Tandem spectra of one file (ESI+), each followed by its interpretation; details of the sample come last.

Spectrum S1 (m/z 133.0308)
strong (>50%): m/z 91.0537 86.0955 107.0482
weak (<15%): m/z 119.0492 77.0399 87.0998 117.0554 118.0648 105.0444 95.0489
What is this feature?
No formula scored well. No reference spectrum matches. tR 19 s.

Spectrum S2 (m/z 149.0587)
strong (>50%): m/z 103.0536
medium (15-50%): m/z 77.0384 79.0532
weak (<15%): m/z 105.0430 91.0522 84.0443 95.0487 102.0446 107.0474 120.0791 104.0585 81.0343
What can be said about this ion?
Ion C9H9O2+, likely [M+H]+ of C9H8O2; structure open. tR 31 s.
Fragment ions: 77.0384: C6H5+; 79.0532: C6H7+; 95.0487: C6H7O+; 103.0536: C8H7+

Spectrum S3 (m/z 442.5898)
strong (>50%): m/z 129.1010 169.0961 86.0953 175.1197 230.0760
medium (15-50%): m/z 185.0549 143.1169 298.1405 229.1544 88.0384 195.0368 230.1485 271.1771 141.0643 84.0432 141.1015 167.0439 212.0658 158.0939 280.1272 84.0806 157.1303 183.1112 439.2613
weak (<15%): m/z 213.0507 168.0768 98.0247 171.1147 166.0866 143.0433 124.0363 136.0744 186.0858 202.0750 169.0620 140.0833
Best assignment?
By mass alone: 143.0433 C5H7N2O3+, 141.0643 C6H9N2O2+, 88.0384 C3H6NO2+, 86.0953 C5H12N+, 84.0806 C5H10N+, 84.0432 C4H6NO+. No formula scored well. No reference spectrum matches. tR 176 s.

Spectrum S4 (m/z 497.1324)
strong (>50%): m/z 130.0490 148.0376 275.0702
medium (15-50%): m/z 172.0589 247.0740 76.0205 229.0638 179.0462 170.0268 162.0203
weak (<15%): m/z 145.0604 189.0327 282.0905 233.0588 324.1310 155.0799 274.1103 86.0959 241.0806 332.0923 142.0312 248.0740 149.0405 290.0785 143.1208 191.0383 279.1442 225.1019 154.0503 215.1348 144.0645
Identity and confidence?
Ion C20H25N4O9S+, likely [M+H]+ of C20H24N4O9S; structure open. Class: Carboxylic acids and derivatives. tR 178 s.
Fragment ions: 76.0205: C2H6NS+; 86.0959: C5H12N+; 130.0490: C5H8NO3+; 142.0312: C6H8NOS+; 144.0645: C6H10NO3+; 145.0604: C5H9N2O3+; 148.0376: C8H6NO2+; 155.0799: C7H11N2O2+; 170.0268: C7H8NO2S+; 172.0589: C7H10NO4+; 191.0383: C8H7N4S+; 225.1019: C14H13N2O+; 241.0806: C10H13N2O5+; 279.1442: C13H19N4O3+; 324.1310: C18H18N3O3+; 332.0923: C17H18NO4S+
Ranked candidates for C20H24N4O9S [M+H]+: CC(=O)NC(CCC(=O)NC(CSC(=O)c1ccccc1NC=O)C(=O)NCC(=O)O)C(=O)O (in silico) (10%); other (90%)

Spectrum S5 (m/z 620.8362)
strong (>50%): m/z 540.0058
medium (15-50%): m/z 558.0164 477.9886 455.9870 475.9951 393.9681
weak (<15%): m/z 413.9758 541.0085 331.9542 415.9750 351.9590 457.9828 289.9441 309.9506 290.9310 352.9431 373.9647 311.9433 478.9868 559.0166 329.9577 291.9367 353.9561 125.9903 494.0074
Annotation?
Likely inorganic or metal-containing ion. This scan alone may not settle the call. tR 209 s.

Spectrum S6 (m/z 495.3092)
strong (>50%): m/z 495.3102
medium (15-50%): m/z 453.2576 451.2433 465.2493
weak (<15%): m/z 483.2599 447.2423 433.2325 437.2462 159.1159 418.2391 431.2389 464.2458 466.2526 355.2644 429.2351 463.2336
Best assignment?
Mass differences fit C3H6 to 453.2576. By mass alone: 159.1159 C12H15+. No formula scored well. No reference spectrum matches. tR 310 s.

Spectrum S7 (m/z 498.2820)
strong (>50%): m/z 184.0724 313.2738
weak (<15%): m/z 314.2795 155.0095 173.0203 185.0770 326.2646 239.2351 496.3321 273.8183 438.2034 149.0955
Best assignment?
A weak lead: LPS 16:0, C22H44NO9P, [M+H]+. tR 378 s.
Fragment ions: 155.0095: C3H8O5P+; 173.0203: C3H10O6P+; 184.0724: C5H15NO4P+; 239.2351: C16H31O+; 313.2738: C19H37O3+

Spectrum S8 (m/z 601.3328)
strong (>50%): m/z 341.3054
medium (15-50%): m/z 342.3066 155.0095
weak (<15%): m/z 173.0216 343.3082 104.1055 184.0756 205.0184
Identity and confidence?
The ion is C27H54O12P+. This scan alone may not settle the call. tR 414 s.

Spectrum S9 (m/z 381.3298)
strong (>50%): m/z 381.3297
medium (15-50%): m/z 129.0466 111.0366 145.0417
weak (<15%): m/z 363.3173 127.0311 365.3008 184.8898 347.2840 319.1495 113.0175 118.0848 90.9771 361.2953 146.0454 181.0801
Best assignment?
Mass differences fit H2O to 363.3173. By mass alone: 118.0848 C5H12NO2+. No formula scored well. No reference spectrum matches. tR 495 s.

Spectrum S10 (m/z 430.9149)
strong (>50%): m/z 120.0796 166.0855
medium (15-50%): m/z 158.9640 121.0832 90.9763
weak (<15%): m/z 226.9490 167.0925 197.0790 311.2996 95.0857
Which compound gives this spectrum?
Likely inorganic or metal-containing ion. tR 505 s.

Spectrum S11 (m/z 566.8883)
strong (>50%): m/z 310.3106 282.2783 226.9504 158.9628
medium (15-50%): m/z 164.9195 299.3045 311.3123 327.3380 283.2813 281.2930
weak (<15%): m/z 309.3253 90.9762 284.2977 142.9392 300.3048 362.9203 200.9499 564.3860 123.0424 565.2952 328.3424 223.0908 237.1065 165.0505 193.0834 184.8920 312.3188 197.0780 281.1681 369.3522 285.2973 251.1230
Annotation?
Likely salt cluster ion: C8O8F12Na5+. tR 584 s.

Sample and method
Source: Mus musculus
MS platform: maXis
Preparation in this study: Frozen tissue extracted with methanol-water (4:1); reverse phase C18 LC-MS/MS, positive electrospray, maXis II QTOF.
Extract: methanol-water (4:1)
Treatment: gavage of labeled Leu-CA
Material: small intestine
Latitude and longitude as deposited: 32.88 N, 117.23 W
Medium: protein restricted
Method: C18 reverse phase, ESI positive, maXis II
Sex: male
Study: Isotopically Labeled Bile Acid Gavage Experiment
